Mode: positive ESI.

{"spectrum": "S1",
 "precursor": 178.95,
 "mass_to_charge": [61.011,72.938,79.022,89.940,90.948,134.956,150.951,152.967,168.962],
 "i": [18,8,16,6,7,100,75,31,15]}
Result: Reads as inorganic or metal-containing ion. Observed at 61 s.

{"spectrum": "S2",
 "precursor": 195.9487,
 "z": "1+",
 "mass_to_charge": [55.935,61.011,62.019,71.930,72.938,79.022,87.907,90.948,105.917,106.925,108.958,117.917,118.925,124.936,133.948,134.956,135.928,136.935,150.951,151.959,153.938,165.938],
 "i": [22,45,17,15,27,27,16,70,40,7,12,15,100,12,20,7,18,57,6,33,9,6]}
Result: Reads as inorganic or metal-containing ion. Observed at 62 s.

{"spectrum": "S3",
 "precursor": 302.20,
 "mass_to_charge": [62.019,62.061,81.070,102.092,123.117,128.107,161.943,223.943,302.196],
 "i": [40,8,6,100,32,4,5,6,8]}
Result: Low-mass fragments fit 123.117 C9H15+, 102.092 C5H12NO+, 81.070 C6H9+. No confident formula. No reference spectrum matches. Observed at 62 s.

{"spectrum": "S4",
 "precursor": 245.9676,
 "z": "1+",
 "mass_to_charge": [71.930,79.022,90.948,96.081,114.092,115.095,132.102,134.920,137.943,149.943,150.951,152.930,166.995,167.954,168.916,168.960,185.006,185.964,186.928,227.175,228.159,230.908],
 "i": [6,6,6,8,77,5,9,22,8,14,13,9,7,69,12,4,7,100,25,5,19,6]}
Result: Reads as inorganic or metal-containing ion. This scan alone may not settle the call. Observed at 62 s.

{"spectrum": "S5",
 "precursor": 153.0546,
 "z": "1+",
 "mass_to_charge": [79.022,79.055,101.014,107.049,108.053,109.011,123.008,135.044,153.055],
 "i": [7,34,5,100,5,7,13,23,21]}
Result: Low-mass fragments fit 107.049 C7H7O+, 79.055 C6H7+. No confident formula. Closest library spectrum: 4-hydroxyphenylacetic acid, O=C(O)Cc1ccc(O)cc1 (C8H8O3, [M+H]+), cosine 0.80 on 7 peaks; too weak to name it. Observed at 62 s.

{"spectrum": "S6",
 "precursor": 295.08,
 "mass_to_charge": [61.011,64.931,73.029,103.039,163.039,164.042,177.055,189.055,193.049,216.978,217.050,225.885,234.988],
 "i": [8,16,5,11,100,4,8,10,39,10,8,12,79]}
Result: Low-mass fragments fit 103.039 C4H7O3+. No confident formula. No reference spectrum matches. Observed at 63 s.

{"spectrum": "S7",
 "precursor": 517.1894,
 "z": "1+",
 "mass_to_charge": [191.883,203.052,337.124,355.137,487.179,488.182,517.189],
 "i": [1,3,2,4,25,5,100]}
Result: No confident formula. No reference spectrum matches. Observed at 64 s.

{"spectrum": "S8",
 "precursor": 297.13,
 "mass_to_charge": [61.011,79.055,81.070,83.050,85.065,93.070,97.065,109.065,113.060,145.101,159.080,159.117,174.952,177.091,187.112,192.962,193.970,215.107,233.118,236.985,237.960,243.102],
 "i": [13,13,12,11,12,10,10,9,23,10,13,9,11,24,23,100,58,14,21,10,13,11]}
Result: Low-mass fragments fit 159.117 C12H15+, 113.060 C6H9O2+, 109.065 C7H9O+, 97.065 C6H9O+, 93.070 C7H9+, 85.065 C5H9O+, 83.050 C5H7O+, 81.070 C6H9+, 79.055 C6H7+. No confident formula. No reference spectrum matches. Observed at 64 s.

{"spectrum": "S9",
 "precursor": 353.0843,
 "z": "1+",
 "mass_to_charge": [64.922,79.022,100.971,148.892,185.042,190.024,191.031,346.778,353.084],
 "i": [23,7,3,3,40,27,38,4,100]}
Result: No confident formula. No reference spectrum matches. Observed at 64 s.

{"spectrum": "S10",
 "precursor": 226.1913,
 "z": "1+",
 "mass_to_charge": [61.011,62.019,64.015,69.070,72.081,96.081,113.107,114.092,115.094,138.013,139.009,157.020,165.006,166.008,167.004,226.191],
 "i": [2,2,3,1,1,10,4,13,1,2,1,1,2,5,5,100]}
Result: Low-mass fragments fit 114.092 C6H12NO+, 113.107 C6H13N2+, 96.081 C6H10N+, 72.081 C4H10N+. No confident formula. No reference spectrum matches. Observed at 64 s.

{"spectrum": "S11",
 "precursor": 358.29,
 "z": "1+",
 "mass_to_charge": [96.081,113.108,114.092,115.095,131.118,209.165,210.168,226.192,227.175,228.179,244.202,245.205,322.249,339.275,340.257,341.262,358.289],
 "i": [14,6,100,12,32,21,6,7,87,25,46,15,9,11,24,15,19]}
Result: Ion C18H37N4O3+, likely [M+H]+ of C18H36N4O3; structure open. The selected precursor is its M+1 isotope peak. Observed at 67 s.

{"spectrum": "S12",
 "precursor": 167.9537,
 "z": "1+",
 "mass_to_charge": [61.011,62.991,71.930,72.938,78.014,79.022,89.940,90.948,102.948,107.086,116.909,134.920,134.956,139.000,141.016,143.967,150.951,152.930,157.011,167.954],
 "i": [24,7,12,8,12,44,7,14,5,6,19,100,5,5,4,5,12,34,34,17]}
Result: Likely iron adduct ion: FeC2H8O3S+. Observed at 67 s.

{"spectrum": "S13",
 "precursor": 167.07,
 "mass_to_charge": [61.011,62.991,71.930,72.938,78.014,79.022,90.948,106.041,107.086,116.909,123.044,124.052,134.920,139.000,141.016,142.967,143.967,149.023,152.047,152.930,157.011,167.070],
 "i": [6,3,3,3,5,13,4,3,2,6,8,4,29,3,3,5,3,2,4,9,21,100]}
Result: Low-mass fragments fit 123.044 C7H7O2+, 107.086 C8H11+. No confident formula. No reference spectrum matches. Observed at 70 s.

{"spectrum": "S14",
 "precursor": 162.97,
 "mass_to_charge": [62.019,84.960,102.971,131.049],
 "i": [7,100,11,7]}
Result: Reads as inorganic or metal-containing ion. Observed at 70 s.

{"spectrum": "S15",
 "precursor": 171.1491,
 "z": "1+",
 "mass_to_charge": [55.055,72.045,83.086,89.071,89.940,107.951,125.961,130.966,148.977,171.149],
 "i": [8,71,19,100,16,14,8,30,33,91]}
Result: Low-mass fragments fit 89.071 C3H9N2O+, 83.086 C6H11+, 72.045 C3H6NO+, 55.055 C4H7+. No confident formula. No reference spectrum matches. Observed at 71 s.

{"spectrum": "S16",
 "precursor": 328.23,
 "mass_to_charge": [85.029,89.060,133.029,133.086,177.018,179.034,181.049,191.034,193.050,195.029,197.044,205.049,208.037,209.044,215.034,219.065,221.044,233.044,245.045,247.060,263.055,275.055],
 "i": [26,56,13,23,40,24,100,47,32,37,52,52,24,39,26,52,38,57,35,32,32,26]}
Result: Low-mass fragments fit 89.060 C4H9O2+, 85.029 C4H5O2+. Commonly read as 89.060 (polyethylene glycol unit), though other structures fit. No confident formula. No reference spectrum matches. Observed at 71 s.

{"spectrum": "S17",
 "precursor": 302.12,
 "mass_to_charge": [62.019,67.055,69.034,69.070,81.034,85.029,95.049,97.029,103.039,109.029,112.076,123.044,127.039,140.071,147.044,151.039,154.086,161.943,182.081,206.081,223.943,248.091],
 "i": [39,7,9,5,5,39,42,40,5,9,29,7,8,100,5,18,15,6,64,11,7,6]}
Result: Low-mass fragments fit 140.071 C7H10NO2+, 123.044 C7H7O2+, 112.076 C6H10NO+, 109.029 C6H5O2+, 97.029 C5H5O2+, 95.049 C6H7O+, 85.029 C4H5O2+, 69.034 C4H5O+, 67.055 C5H7+. No confident formula. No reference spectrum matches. Observed at 72 s.

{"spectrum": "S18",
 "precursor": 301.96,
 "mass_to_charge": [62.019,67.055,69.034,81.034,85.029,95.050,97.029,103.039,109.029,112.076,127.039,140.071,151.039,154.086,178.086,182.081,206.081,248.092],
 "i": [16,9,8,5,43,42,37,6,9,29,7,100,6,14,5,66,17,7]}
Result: Reads as inorganic or metal-containing ion. This scan alone may not settle the call. Observed at 72 s.

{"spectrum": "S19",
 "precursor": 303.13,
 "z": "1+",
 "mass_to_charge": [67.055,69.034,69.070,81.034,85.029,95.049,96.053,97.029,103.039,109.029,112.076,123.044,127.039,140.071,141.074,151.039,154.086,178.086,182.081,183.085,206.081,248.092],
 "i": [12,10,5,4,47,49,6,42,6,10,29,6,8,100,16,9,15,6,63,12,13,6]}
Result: Low-mass fragments fit 154.086 C8H12NO2+, 140.071 C7H10NO2+, 127.039 C6H7O3+, 123.044 C7H7O2+, 112.076 C6H10NO+, 109.029 C6H5O2+, 103.039 C4H7O3+, 97.029 C5H5O2+, 95.049 C6H7O+, 85.029 C4H5O2+, 69.034 C4H5O+, 67.055 C5H7+. No confident formula. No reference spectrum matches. Observed at 73 s.

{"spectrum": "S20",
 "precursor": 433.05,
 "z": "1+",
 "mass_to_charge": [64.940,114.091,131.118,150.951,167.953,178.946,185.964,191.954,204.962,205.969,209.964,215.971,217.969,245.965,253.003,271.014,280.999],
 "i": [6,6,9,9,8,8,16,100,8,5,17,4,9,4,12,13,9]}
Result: Reads as inorganic or metal-containing ion. Observed at 73 s.

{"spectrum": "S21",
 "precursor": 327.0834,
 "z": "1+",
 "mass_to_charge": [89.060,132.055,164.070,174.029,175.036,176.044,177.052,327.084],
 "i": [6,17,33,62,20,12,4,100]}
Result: Low-mass fragments fit 89.060 C4H9O2+. No confident formula. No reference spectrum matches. Observed at 74 s.

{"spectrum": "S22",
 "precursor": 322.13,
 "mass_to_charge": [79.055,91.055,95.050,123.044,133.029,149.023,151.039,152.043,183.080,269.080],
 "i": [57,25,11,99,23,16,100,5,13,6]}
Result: Low-mass fragments fit 123.044 C7H7O2+, 95.050 C6H7O+, 91.055 C7H7+, 79.055 C6H7+. Commonly read as 91.055 (benzyl or tropylium), though other structures fit. No confident formula. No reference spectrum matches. Observed at 74 s.

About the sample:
Organism: Euphorbiaceae
Acquired on: Q-Exactive Plus
Preparation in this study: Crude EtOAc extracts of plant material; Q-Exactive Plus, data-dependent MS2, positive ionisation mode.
Method: Q-Exactive Plus, ddMS2, positive mode
Material: plant crude extract
Setting: New Caledonia
Extract: ethyl acetate
Dataset: New Caledonian Euphorbiaceae part1
Tags: euphorbiaceae, new-caledonia
Repository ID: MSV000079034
